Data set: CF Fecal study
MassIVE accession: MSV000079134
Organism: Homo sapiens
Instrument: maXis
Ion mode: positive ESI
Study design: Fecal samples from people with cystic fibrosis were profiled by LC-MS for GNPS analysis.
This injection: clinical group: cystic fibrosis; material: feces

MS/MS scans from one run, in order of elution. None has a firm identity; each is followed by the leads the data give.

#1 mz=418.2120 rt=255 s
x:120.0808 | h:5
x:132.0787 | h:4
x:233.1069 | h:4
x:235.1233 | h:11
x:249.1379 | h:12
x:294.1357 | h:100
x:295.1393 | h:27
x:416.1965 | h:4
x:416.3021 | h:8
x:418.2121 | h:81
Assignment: No annotation.

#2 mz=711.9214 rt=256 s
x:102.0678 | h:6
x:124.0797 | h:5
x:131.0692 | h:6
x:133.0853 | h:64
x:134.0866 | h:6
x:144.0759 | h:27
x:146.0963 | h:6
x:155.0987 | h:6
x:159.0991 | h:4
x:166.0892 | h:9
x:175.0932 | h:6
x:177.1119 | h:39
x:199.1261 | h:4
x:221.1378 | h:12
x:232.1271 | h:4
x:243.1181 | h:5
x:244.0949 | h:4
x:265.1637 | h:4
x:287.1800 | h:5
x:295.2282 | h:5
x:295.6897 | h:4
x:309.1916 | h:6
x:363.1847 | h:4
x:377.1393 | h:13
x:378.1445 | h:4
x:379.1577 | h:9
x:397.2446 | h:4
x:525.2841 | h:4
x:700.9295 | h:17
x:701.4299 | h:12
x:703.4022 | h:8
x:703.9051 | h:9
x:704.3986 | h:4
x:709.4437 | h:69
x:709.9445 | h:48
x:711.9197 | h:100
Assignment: Low-mass fragments fit 146.0963 C10H12N+, 144.0759 C5H10N3O2+.

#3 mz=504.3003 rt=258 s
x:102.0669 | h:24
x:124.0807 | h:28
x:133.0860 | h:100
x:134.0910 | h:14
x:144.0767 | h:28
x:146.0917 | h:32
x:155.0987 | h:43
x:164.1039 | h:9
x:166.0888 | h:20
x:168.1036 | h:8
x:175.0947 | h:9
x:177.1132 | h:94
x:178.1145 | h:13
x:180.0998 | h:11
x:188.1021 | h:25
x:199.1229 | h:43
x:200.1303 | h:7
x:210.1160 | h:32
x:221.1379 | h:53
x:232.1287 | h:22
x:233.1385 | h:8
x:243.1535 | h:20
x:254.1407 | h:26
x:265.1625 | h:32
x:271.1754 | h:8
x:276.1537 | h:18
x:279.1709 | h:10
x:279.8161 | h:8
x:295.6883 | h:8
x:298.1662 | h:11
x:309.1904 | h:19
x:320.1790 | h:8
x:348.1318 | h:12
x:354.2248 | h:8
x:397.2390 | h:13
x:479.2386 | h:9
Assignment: Low-mass fragments fit 146.0917 C5H12N3O2+, 133.0860 C6H13O3+.

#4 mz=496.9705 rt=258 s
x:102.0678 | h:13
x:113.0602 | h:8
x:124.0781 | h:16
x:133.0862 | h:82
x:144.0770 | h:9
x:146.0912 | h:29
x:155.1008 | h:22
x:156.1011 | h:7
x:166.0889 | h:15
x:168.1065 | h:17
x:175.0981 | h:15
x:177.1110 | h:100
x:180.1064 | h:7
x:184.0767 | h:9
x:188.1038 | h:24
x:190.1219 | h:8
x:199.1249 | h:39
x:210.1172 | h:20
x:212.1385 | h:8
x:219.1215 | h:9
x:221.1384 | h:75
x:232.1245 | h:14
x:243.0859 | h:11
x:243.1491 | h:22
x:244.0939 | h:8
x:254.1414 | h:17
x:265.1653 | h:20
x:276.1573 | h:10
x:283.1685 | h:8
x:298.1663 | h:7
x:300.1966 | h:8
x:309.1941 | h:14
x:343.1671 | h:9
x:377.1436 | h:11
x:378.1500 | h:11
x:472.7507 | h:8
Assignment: Low-mass fragments fit 133.0862 C6H13O3+, 113.0602 C6H9O2+.

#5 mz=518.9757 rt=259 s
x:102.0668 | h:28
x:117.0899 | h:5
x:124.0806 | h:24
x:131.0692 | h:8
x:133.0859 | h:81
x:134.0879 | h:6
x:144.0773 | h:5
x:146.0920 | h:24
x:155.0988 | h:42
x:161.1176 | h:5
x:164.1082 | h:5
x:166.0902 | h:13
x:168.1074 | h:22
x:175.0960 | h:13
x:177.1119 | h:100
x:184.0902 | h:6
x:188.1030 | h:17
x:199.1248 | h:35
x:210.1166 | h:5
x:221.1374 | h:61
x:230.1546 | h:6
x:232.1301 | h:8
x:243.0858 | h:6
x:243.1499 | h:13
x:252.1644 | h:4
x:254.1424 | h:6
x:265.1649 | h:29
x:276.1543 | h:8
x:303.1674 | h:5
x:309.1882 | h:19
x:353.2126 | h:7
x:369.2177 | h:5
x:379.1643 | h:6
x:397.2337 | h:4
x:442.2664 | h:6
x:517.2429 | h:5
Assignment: Low-mass fragments fit 161.1176 C8H17O3+, 146.0920 C5H12N3O2+, 133.0859 C6H13O3+.

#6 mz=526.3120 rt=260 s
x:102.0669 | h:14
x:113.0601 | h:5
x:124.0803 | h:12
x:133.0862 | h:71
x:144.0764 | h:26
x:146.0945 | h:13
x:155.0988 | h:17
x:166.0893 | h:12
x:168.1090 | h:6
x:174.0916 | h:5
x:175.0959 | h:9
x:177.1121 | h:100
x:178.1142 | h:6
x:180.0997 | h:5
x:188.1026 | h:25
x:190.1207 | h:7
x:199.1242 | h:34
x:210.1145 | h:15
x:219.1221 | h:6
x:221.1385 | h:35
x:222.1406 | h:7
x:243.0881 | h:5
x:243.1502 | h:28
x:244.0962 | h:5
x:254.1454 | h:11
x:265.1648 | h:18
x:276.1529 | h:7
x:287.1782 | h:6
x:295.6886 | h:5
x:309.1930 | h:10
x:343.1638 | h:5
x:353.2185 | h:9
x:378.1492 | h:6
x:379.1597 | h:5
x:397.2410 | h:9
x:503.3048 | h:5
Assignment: Low-mass fragments fit 144.0764 C5H10N3O2+, 133.0862 C6H13O3+.

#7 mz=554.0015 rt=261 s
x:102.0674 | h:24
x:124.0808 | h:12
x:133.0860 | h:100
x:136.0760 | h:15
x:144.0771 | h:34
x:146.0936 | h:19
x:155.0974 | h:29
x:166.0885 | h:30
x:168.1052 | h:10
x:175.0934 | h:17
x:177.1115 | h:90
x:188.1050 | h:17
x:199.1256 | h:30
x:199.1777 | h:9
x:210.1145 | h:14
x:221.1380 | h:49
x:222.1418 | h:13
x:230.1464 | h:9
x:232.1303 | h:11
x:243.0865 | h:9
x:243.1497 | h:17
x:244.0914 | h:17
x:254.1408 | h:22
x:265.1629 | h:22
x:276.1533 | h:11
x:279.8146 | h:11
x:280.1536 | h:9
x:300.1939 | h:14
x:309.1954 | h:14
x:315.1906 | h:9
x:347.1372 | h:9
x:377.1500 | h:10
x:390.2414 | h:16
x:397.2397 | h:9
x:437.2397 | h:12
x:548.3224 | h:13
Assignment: Low-mass fragments fit 136.0760 C8H10NO+, 133.0860 C6H13O3+.

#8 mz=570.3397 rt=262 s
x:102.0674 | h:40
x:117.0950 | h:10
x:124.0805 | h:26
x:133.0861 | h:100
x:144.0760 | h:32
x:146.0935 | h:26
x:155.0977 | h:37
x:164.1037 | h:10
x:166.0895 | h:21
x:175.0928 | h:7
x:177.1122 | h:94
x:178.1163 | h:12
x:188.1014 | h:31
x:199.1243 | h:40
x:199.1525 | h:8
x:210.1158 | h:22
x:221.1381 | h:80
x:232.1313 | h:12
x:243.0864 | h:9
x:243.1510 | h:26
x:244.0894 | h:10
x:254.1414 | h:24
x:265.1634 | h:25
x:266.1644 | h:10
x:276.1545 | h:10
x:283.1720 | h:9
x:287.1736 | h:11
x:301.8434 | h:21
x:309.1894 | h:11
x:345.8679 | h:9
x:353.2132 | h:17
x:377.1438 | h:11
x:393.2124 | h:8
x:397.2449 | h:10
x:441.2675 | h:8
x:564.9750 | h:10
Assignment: Low-mass fragments fit 144.0760 C5H10N3O2+, 133.0861 C6H13O3+.

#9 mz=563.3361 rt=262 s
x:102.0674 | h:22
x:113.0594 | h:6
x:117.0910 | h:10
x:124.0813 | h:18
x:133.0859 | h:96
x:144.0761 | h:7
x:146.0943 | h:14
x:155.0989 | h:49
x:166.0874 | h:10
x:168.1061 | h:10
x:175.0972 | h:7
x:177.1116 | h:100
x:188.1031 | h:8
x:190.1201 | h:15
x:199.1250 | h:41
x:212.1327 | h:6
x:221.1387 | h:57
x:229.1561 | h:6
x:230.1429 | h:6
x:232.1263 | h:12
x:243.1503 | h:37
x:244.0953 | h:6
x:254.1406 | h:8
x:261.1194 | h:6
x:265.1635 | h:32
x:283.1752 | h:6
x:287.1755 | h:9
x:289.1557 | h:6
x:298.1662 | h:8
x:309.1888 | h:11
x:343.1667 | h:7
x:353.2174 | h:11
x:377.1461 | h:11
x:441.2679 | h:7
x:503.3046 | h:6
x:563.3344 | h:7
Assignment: Low-mass fragments fit 144.0761 C5H10N3O2+, 133.0859 C6H13O3+, 117.0910 C6H13O2+.

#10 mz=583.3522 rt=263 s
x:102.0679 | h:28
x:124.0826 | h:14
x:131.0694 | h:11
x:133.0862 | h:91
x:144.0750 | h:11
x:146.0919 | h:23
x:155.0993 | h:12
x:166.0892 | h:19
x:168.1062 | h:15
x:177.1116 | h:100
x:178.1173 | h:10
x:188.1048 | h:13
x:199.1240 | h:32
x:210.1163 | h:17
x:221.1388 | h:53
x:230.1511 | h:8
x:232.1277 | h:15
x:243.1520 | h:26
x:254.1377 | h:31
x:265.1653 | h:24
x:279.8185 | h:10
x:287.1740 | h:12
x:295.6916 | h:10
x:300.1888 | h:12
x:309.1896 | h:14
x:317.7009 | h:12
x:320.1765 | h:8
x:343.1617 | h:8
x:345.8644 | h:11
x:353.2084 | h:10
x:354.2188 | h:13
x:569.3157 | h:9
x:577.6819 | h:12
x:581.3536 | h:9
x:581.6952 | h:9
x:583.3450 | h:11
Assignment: Low-mass fragments fit 146.0919 C5H12N3O2+, 133.0862 C6H13O3+.

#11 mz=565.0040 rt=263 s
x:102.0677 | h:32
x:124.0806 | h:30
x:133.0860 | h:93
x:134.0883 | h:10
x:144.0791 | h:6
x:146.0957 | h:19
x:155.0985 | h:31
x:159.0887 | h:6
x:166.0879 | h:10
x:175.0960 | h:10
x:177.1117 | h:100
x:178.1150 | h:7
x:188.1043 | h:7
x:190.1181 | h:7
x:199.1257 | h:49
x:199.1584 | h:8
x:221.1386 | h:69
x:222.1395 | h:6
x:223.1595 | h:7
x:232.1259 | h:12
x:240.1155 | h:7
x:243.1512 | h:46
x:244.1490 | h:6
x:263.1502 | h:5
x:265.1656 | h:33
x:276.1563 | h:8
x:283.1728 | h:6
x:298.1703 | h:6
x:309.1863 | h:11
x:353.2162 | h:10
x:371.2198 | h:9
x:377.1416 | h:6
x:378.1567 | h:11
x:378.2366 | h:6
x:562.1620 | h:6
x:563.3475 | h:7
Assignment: Low-mass fragments fit 146.0957 C10H12N+, 133.0860 C6H13O3+.

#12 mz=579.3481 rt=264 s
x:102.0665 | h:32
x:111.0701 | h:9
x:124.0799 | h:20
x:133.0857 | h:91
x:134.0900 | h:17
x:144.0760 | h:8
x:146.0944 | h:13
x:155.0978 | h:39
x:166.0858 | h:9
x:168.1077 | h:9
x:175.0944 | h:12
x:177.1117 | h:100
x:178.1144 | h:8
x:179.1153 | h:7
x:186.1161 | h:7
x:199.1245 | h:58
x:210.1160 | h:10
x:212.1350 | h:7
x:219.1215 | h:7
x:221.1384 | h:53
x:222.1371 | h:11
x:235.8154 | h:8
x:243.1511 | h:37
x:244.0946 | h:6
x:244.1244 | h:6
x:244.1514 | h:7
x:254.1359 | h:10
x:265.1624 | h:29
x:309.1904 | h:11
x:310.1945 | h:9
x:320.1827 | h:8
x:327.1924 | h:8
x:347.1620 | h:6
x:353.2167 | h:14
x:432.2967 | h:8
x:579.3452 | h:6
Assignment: Low-mass fragments fit 144.0760 C5H10N3O2+.

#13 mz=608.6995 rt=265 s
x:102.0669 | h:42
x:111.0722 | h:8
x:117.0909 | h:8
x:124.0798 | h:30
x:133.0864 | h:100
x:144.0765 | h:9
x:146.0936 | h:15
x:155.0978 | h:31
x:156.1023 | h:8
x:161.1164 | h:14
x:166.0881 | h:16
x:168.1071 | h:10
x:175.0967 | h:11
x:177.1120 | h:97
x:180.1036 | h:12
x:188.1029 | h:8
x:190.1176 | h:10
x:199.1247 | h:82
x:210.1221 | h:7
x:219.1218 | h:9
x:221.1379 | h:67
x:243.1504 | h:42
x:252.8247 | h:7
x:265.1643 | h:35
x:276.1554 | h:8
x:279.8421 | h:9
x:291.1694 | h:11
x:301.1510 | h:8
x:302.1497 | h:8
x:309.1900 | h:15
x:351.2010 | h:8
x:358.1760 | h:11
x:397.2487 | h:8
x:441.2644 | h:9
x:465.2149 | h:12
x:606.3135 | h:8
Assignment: Low-mass fragments fit 144.0765 C5H10N3O2+, 133.0864 C6H13O3+.

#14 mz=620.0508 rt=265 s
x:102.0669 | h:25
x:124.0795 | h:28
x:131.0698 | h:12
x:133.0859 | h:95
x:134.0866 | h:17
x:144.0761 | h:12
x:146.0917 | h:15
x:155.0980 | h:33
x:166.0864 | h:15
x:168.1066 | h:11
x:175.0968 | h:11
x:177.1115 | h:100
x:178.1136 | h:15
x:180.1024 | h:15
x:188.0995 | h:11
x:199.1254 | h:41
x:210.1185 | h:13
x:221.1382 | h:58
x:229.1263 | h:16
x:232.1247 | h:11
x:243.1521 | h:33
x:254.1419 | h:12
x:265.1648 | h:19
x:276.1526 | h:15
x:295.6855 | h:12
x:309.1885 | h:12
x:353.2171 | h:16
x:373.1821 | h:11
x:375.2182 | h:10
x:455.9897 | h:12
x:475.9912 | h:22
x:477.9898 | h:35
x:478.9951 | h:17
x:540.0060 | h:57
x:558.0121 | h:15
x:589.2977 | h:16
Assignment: Low-mass fragments fit 146.0917 C5H12N3O2+, 144.0761 C5H10N3O2+, 133.0859 C6H13O3+.

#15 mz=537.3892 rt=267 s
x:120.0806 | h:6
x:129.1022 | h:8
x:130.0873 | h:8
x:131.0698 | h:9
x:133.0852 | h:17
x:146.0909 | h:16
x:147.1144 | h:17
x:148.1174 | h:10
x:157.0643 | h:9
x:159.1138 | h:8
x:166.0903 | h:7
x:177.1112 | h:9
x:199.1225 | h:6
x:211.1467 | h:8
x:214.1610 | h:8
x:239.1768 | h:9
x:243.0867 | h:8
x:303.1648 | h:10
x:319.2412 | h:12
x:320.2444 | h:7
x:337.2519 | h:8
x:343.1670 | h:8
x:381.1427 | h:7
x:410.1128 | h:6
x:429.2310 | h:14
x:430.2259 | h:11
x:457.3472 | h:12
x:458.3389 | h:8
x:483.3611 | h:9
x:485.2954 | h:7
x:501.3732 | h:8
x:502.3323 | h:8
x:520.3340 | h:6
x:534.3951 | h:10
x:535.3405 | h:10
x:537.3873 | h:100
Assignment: Ion formula C30H53N2O6+; adduct and structure open. A better scan would help confirm this.

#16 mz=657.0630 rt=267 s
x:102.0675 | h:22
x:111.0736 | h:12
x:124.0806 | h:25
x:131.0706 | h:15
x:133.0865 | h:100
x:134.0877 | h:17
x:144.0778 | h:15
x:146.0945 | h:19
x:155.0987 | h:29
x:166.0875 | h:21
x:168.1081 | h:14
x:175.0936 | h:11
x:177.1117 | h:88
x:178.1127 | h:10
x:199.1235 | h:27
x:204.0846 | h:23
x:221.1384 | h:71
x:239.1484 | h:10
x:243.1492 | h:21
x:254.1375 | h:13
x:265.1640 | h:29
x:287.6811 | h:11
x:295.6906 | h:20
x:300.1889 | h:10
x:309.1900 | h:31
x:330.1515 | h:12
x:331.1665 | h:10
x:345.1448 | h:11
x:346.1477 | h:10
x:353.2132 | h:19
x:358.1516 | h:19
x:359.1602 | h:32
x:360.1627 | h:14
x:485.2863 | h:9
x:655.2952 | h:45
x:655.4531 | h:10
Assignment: Low-mass fragments fit 133.0865 C6H13O3+, 131.0706 C6H11O3+.
